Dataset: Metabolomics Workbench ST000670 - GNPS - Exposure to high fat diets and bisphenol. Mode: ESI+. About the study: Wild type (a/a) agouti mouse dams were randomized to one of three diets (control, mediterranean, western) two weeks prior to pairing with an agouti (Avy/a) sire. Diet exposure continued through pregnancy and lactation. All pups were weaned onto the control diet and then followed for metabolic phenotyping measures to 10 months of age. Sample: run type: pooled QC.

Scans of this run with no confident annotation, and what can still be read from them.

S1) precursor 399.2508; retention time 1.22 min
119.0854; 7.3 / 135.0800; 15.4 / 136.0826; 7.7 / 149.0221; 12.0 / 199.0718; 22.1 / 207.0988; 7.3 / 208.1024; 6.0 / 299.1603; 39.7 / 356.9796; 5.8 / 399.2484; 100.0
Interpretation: [M+H]+ of C18H39O7P; best candidate, uncertain: Tri(butoxyethyl)phosphate, CCCCOCCOP(=O)(OCCOCCCC)OCCOCCCC. (p = 0.58).
Possible structures for C18H39O7P [M+H]+ (probability): Tri(butoxyethyl)phosphate, CCCCOCCOP(=O)(OCCOCCCC)OCCOCCCC 76% | something else 24%
Annotated peaks: 399.2484 precursor | 299.1603 C12H28O6P+ | 199.0718 C6H16O5P+ | 135.0800 C9H11O+ | 119.0854 C9H11+

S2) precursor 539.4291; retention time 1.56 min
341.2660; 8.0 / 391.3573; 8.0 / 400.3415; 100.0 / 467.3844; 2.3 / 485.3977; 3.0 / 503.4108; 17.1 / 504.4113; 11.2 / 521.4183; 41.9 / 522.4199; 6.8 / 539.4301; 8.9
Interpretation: Best ion formula, uncertain: C32H59O6+. Some main peaks are unassigned, so the spectrum may be mixed.

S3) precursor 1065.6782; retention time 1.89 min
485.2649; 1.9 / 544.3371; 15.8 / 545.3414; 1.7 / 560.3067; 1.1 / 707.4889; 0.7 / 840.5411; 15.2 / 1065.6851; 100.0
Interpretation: Best ion formula, uncertain: C52H104N2NaO14P2+. Another ion of the same compound would help confirm this.
